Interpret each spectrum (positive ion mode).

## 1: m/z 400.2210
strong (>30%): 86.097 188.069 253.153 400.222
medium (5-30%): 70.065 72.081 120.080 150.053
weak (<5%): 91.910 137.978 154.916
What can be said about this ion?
Tentatively Ile-Val-Phe, CCC(C)C(N)C(=O)NC(C(=O)NC(Cc1ccccc1)C(=O)O)C(C)C or a related isomer (C20H31N3O4, [M+Na]+). Class: Polypeptides. Observed at 3.1 min.
Fragment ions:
400.222: precursor
253.153: C11H22N2NaO3+
188.069: C9H11NNaO2+
150.053: C6H9NNaO2+
120.080: C8H10N+
86.097: C5H12N+
72.081: C4H10N+
70.065: C4H8N+

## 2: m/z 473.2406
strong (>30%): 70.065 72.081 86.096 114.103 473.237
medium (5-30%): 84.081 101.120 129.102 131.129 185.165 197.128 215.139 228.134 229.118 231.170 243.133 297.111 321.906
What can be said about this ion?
By mass alone: 131.129 C5H15N4+, 129.102 C6H13N2O+, 114.103 C5H12N3+, 86.096 C5H12N+, 84.081 C5H10N+, 72.081 C4H10N+, 70.065 C4H8N+. Commonly read as 86.096 (leucine or isoleucine immonium), 70.065 (proline immonium), though other structures fit. Observed at 3.1 min.

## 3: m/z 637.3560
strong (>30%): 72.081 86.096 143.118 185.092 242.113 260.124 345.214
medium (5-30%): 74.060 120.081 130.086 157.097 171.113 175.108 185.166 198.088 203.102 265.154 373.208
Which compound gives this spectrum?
By mass alone: 171.113 C8H15N2O2+, 157.097 C7H13N2O2+, 143.118 C7H15N2O+, 130.086 C6H12NO2+, 120.081 C8H10N+, 86.096 C5H12N+, 74.060 C3H8NO+, 72.081 C4H10N+. Commonly read as 86.096 (leucine or isoleucine immonium), though other structures fit. Observed at 3.3 min.

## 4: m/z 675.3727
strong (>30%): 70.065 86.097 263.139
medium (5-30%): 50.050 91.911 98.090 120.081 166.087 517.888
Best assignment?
By mass alone: 166.087 C9H12NO2+, 120.081 C8H10N+, 86.097 C5H12N+, 70.065 C4H8N+. Commonly read as 86.097 (leucine or isoleucine immonium), 70.065 (proline immonium), though other structures fit. Observed at 3.5 min.

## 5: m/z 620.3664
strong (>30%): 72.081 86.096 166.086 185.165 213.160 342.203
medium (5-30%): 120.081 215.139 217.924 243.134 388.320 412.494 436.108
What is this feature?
Tentatively CC(C)CC(N)C(=O)NC(CCC(=O)O)C(=O)NC(C(=O)NC(CC(C)C)C(=O)NC(Cc1ccccc1)C(=O)O)C(C)C or a related isomer (C31H49N5O8, [M+H]+). Observed at 3.6 min.
Fragment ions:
342.203: C16H28N3O5+
243.134: C11H19N2O4+
215.139: C10H19N2O3+
213.160: C11H21N2O2+
185.165: C10H21N2O+
166.086: C9H12NO2+
120.081: C8H10N+
86.096: C5H12N+
72.081: C4H10N+

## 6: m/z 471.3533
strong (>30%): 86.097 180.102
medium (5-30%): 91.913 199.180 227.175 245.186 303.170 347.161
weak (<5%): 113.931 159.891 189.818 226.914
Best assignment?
C24H47N4O5+; most likely C24H46N4O5 as [M+H]+. No structure assigned. Observed at 3.8 min.
Fragment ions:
245.186: C12H25N2O3+
227.175: C12H23N2O2+
199.180: C11H23N2O+
180.102: C10H14NO2+
86.097: C5H12N+

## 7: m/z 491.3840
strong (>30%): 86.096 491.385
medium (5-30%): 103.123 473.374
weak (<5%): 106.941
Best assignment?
C29H51N2O4+; most likely C29H50N2O4 as [M+H]+. No structure assigned. Class: Steroids and steroid derivatives. Observed at 3.9 min.
Structure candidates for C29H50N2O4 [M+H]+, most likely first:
CC(CCC(=O)NCCCCCN)C1CCC2C3C(O)CC4CC(O)CCC4(C)C3CC(=O)C12C (in silico) (0.11)
CC(CCC(=O)NCCCCCN)C1CCC2C3C(=O)C(O)C4CC(O)CCC4(C)C3CCC12C (in silico) (0.04)
something else (0.85)
Fragment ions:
491.385: precursor
473.374: C29H49N2O3+ (H2O lost)
103.123: C5H15N2+
86.096: C5H12N+

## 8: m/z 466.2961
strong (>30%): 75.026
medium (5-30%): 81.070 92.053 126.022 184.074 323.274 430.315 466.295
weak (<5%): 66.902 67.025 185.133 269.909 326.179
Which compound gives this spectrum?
Ion formula probably C26H44NO4S+. Observed at 5.3 min.
Fragment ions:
466.295: precursor
326.179: C17H28NO3S+
323.274: C24H35+
185.133: C14H17+
126.022: C2H8NO3S+
92.053: C3H10NS+
81.070: C6H9+
75.026: C3H7S+

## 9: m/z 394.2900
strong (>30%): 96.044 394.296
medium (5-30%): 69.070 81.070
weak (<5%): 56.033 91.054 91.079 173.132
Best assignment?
Ranked ion formulas (unconfirmed): C20H45NO2PS+ 0.42. By mass alone: 96.044 C5H6NO+, 81.070 C6H9+, 69.070 C5H9+. Observed at 5.9 min.

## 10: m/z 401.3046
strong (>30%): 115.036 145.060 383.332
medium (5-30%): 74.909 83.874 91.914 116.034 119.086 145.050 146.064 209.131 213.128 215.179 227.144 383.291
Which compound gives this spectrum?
Ion formula probably C26H41O3+. Much of the strong signal is not assigned to this ion. Observed at 6.0 min.

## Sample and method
Species: Rattus
Acquired on: Q Exactive
Preparation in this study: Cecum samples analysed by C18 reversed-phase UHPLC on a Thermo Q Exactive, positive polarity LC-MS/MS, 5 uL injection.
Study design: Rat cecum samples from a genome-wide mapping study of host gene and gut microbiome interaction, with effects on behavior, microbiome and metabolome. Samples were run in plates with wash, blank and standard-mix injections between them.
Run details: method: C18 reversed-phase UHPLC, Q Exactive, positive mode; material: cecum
Title: SEED - Rat Cecum
